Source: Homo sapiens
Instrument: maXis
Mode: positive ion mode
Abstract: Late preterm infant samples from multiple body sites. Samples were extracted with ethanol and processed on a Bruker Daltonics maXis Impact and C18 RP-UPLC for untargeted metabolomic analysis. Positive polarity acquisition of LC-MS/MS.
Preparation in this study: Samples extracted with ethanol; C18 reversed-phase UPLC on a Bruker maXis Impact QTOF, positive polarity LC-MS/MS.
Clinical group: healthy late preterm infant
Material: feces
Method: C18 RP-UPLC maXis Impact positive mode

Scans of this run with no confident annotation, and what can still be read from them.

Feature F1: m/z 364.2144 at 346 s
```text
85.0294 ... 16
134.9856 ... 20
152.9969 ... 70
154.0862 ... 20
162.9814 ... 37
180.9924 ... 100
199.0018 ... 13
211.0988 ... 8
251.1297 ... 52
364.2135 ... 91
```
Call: By mass alone: 85.0294 C4H5O2+. Formula: undetermined. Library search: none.

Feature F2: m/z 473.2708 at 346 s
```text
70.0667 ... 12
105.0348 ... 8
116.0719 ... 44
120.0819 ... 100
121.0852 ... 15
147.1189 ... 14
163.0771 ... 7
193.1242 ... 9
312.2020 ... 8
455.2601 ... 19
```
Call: Precursor loses H2O to 455.2601. By mass alone: 120.0819 C8H10N+, 116.0719 C5H10NO2+. Formula: undetermined. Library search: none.

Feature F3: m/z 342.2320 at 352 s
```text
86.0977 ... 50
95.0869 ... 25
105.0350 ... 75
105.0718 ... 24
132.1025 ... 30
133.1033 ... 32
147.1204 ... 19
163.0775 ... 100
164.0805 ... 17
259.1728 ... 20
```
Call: By mass alone: 132.1025 C6H14NO2+, 86.0977 C5H12N+. Formula: undetermined. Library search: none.

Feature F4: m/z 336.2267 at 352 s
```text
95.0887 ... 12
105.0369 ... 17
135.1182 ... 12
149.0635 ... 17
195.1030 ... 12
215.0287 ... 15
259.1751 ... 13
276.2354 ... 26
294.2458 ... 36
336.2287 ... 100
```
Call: By mass alone: 135.1182 C10H15+. Formula: undetermined. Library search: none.

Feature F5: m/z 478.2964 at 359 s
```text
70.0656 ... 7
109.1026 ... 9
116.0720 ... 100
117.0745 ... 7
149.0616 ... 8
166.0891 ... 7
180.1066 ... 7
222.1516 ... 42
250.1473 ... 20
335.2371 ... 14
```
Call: By mass alone: 116.0720 C5H10NO2+, 70.0656 C4H8N+. Formula: undetermined. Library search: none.

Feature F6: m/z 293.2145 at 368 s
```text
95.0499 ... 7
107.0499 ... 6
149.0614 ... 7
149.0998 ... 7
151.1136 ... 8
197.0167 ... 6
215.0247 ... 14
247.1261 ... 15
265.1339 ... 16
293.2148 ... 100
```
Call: Formula: undetermined. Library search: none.

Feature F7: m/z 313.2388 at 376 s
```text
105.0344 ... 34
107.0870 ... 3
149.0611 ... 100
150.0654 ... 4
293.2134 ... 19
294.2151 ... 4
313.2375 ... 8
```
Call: Ranked ion formulas (unconfirmed): C18H33O4+, score 0.90. The first would be C18H32O4 as [M+H]+. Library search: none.

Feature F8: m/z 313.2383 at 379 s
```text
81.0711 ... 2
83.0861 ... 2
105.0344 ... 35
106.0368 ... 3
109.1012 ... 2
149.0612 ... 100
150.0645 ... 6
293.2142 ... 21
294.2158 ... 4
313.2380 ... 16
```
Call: Ranked ion formulas (unconfirmed): C18H33O4+, score 0.34. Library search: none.

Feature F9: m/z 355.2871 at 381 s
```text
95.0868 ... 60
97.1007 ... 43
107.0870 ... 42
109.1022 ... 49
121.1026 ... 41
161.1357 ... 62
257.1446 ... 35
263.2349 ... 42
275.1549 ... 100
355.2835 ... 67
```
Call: By mass alone: 109.1022 C8H13+, 95.0868 C7H11+. Formula: undetermined. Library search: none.

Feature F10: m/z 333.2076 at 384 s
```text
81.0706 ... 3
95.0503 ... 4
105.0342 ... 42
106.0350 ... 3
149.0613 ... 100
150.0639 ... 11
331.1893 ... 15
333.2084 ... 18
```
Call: Ranked ion formulas (unconfirmed): C20H29O4+, score 0.44. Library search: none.

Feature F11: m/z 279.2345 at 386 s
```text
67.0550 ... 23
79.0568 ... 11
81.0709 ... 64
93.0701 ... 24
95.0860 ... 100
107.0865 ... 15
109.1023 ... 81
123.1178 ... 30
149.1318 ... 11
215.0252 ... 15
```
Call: Fragments: 123.1178 C9H15+, 109.1023 C8H13+, 95.0860 C7H11+, 93.0701 C7H9+, 81.0709 C6H9+, 67.0550 C5H7+. Probably FA 18:3, C18H30O2, as [M+H]+.

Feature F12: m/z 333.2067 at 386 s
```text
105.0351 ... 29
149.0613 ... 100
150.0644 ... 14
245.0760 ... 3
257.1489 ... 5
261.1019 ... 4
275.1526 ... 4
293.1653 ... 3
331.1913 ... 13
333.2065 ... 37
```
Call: Best ion formula, uncertain: C18H30NaO4+. This ion alone may not settle the call.

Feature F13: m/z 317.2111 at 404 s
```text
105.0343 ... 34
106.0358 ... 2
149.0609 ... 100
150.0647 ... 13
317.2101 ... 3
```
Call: Likely formula C18H30O3 ([M+Na]+, ion C18H30NaO3+). This ion alone may not settle the call.

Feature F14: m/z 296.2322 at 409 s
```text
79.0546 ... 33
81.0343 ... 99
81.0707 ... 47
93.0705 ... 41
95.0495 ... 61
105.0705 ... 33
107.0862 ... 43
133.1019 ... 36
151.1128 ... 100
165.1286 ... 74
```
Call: Tentatively the lipid FA 18:3;O (C18H30O3, [M+H]+). The selected precursor is its M+1 isotope peak.

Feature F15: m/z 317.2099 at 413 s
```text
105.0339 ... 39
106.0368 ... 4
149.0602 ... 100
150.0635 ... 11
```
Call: Best ion formula, uncertain: C18H30NaO3+. This ion alone may not settle the call.

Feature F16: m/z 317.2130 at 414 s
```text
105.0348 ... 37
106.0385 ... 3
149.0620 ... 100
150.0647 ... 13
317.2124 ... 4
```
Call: Best ion formula, uncertain: C20H29O3+. This spectrum alone may not be enough to confirm it. Much of the strong signal is not assigned to this ion.

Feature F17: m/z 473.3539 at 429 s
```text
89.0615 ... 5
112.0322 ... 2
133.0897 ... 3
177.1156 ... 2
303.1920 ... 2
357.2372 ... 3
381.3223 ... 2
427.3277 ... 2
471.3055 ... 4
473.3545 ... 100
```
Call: Formula: undetermined. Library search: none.

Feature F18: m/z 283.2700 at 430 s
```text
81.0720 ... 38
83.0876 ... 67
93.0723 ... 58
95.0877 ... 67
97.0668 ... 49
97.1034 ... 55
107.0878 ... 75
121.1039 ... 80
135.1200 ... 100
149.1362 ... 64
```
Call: Formula: undetermined. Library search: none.

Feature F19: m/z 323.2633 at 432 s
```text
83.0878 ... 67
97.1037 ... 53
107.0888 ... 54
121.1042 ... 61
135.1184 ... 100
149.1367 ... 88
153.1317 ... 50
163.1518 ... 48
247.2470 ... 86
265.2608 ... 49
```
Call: Formula: undetermined. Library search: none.

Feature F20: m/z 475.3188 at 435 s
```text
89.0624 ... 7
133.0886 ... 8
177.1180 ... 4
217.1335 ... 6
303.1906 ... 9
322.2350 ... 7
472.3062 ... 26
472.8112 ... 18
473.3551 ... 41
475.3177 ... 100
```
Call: Best ion formula, uncertain: C27H43N2O5+. This spectrum alone may not be enough to confirm it.

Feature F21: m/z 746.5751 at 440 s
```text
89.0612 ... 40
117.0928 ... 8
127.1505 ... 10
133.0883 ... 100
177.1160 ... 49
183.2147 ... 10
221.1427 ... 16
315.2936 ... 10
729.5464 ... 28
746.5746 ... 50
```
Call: Precursor loses NH3 to 729.5464. Best ion formula, uncertain: C41H81NO8P+. This spectrum alone may not be enough to confirm it.

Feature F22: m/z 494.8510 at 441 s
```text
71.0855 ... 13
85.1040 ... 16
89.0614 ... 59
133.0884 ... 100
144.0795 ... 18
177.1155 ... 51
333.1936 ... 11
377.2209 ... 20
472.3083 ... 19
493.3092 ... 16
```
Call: By mass alone: 71.0855 C5H11+. Formula: undetermined. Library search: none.

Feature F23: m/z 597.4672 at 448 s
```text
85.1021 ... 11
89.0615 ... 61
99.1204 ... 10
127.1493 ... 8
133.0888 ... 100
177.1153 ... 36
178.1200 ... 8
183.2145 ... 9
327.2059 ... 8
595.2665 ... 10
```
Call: By mass alone: 127.1493 C9H19+, 85.1021 C6H13+. Formula: undetermined. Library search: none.

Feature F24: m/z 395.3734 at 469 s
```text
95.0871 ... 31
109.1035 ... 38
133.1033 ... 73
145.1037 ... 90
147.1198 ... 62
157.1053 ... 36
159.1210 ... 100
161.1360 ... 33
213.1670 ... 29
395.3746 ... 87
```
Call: Formula: undetermined. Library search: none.

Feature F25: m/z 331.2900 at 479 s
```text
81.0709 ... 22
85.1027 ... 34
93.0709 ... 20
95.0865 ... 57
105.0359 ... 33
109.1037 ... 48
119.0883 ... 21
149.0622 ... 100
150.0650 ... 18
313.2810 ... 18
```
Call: By mass alone: 95.0865 C7H11+, 93.0709 C7H9+, 81.0709 C6H9+. Formula: undetermined. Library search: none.

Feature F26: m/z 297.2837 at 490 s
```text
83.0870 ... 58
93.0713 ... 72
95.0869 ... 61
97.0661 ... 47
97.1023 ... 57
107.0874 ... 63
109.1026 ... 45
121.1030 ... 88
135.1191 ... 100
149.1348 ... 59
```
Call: By mass alone: 97.1023 C7H13+, 97.0661 C6H9O+. Formula: undetermined. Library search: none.

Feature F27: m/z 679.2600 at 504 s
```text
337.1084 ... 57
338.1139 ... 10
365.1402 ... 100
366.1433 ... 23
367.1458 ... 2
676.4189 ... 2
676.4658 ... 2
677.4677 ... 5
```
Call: Ranked ion formulas (unconfirmed): C28H43N2O17+, score 0.14. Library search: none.

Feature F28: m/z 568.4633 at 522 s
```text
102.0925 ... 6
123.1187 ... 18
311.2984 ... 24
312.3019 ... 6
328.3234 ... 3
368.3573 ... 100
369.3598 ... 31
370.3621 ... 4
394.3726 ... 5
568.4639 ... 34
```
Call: Best ion formula, uncertain: C33H62NO6+. This scan alone may not settle the call. Much of the strong signal is not assigned to this ion.

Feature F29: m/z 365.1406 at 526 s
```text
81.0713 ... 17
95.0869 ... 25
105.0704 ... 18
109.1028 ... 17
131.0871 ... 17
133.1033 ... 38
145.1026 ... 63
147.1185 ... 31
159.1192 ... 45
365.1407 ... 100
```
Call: By mass alone: 145.1026 C11H13+, 105.0704 C8H9+. Formula: undetermined. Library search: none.

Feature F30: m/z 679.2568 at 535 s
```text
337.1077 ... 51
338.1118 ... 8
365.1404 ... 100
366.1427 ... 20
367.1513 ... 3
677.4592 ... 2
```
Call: Ranked ion formulas (unconfirmed): C33H44O13P+, score 0.22. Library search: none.
